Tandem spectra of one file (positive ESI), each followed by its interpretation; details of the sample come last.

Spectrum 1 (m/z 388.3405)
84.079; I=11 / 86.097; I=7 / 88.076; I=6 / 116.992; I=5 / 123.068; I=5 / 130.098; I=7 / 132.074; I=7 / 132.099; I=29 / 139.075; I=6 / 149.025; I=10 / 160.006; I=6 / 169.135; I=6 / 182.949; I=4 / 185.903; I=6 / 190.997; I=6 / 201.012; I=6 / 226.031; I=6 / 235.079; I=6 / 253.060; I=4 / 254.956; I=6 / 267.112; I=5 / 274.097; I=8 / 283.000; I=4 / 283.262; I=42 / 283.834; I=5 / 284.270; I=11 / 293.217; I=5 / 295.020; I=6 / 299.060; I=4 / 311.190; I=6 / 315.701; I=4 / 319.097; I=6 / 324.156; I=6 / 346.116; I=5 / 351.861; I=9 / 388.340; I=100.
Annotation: Best ion formula, uncertain: C22H46NO4+. A better scan would help confirm this. Retention time: 281 s.

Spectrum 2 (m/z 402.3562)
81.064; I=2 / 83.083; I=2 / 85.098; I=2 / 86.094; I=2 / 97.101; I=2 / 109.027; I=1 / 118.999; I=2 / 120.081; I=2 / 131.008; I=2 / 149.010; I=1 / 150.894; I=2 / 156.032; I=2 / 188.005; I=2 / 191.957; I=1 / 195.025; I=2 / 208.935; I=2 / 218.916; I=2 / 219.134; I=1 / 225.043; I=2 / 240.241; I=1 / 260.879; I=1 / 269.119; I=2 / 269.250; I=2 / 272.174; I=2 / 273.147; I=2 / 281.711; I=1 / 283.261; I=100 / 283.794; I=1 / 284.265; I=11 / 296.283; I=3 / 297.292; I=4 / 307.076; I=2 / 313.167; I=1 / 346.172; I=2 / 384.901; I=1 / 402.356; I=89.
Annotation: Composition C23H48NO4+; not identified further. A better scan would help confirm this. Estimated probability 0.91. Retention time: 288 s.
Peak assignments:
- 283.261: C18H35O2+
- 402.356: C23H48NO4+ (precursor)

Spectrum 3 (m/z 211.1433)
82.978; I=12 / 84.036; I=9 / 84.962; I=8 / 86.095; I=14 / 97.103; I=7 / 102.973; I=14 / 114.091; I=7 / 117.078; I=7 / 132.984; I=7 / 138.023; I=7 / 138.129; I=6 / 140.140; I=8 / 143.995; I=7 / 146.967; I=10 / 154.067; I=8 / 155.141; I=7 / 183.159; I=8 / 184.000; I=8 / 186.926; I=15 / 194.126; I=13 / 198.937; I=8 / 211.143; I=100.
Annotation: Best ion formula, uncertain: C11H19N2O2+. A better scan would help confirm this. Retention time: 291 s.

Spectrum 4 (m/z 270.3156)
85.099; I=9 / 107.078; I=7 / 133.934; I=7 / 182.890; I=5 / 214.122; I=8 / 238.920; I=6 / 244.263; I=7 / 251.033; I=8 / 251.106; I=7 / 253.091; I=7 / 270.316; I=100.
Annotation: Composition C18H40N+; not identified further. Retention time: 315 s.

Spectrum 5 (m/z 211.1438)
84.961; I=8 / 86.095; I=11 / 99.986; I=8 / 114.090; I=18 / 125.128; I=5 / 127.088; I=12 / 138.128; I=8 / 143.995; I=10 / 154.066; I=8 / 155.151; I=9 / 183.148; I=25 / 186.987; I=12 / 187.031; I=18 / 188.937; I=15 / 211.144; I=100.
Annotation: Tentatively Cyclo(proline-leucine), CC(C)CC1NC(=O)C2CCCN2C1=O or a related isomer (C11H18N2O2, [M+H]+). Retention time: 330 s.

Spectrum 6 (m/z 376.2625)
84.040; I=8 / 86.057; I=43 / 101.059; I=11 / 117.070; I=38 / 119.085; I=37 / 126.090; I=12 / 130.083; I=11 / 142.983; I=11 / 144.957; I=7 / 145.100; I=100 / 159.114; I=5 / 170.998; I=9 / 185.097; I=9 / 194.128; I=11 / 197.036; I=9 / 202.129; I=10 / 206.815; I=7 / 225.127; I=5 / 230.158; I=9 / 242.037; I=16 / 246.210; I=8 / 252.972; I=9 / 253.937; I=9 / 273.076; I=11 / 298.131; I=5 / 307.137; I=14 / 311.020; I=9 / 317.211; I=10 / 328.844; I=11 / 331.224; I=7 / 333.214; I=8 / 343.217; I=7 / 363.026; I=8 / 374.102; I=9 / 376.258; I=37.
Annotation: Ion C26H34NO+, likely [M+H]+ of C26H33NO; structure open. A better scan would help confirm this. Estimated probability 0.82. Retention time: 347 s.
Peak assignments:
- 117.070: C9H9+
- 119.085: C9H11+
- 126.090: C7H12NO+
- 145.100: C11H13+
- 225.127: C16H17O+
- 317.211: C23H27N+•
- 376.258: C26H34NO+ (precursor)

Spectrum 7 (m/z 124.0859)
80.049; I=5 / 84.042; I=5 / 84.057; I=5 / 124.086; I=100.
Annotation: Composition C6H10N3+; not identified further. A better scan would help confirm this. Retention time: 478 s.

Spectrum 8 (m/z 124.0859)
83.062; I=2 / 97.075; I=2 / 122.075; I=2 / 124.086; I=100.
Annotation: Best ion formula, uncertain: C6H10N3+. Retention time: 498 s.

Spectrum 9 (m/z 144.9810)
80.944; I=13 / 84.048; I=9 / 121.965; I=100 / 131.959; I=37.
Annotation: Best ion formula, uncertain: C2H7ClO3P+. Much of the strong signal is not assigned to this ion. Retention time: 550 s.

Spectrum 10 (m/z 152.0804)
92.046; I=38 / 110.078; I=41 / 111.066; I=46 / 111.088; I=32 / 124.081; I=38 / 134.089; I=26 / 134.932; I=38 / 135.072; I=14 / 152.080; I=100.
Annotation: Best ion formula, uncertain: C7H10N3O+. A better scan would help confirm this. Retention time: 566 s.

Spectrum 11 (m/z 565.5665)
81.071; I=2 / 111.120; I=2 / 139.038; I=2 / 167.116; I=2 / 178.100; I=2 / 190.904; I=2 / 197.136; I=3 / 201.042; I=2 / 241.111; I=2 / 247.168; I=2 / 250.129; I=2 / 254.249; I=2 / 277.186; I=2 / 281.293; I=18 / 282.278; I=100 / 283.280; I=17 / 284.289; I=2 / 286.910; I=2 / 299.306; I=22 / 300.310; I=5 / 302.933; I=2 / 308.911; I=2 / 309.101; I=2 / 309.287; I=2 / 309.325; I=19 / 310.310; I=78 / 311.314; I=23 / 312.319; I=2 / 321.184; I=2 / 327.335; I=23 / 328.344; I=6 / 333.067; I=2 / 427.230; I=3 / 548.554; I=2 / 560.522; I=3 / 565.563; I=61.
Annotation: [M+H]+ of C36H72N2O2; probably N-[2-(hexadecanoylamino)ethyl]octadecanamide, CCCCCCCCCCCCCCCCCC(=O)NCCNC(=O)CCCCCCCCCCCCCCC or a near isomer. Estimated probability 0.72. Retention time: 571 s.
Peak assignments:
- 281.293: C18H37N2+
- 282.278: C18H36NO+
- 299.306: C18H39N2O+
- 309.325: C20H41N2+
- 310.310: C20H40NO+
- 327.335: C20H43N2O+
- 565.563: C36H73N2O2+ (precursor)
Possible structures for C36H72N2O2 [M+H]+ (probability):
- N-[2-(hexadecanoylamino)ethyl]octadecanamide, CCCCCCCCCCCCCCCCCC(=O)NCCNC(=O)CCCCCCCCCCCCCCC 0.72
- other 0.28

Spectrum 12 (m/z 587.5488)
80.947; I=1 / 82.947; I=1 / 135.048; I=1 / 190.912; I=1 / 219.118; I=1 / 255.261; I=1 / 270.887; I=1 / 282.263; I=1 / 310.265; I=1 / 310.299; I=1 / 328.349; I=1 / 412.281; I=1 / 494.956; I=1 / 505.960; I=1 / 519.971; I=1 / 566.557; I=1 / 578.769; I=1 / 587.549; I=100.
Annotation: Best ion formula, uncertain: C36H72N2NaO2+. Another ion of the same compound would help confirm this. Retention time: 573 s.

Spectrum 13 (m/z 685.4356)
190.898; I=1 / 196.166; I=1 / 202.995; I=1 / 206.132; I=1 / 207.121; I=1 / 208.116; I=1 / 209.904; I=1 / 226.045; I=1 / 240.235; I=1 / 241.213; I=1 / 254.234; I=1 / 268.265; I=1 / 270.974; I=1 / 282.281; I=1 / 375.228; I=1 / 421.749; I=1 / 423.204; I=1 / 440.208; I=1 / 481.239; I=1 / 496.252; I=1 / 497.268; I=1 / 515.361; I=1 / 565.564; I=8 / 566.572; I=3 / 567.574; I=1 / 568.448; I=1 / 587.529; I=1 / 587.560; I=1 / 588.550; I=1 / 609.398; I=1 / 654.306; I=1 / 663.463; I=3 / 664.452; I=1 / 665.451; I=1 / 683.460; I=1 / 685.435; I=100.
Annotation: Best ion formula, uncertain: C42H63NaO4P+. A better scan would help confirm this. Retention time: 574 s.

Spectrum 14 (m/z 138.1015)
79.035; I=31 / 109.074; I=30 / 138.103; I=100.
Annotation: Best ion formula, uncertain: C7H12N3+. A better scan would help confirm this. Retention time: 577 s.

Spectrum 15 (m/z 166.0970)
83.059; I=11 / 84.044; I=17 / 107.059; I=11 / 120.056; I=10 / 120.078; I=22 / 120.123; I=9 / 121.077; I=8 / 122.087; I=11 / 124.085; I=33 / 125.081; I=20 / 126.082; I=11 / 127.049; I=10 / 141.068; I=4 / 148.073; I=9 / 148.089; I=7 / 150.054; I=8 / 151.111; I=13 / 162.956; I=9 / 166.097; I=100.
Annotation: Best ion formula, uncertain: C8H12N3O+. Retention time: 581 s.

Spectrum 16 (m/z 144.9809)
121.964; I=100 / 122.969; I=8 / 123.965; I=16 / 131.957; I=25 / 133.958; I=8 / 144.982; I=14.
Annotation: Likely inorganic or metal-containing ion. Estimated probability 0.80. Retention time: 585 s.

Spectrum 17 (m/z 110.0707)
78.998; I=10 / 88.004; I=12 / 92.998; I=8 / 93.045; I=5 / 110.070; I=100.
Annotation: Best ion formula, uncertain: C5H8N3+. Retention time: 595 s.

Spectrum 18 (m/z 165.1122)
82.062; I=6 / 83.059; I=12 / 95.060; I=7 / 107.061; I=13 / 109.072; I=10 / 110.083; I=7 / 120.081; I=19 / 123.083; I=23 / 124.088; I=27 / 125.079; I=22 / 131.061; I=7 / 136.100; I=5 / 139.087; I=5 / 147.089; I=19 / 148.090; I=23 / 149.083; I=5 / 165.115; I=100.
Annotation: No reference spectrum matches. No confident formula. Fragments with one fitting formula: 95.060 C5H7N2+, 83.059 C4H7N2+. Retention time: 597 s.

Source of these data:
Source given for the study: Homo sapiens
Acquired on: maXis
Strain: Anaerostipes sp. 3 2 56FAA
Method: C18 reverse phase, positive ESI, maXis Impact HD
Extract: SPE, 100% methanol elution
Medium: brain heart infusion broth
Material: culture supernatant
Setting: anaerobic
Title: HMP cultures full set
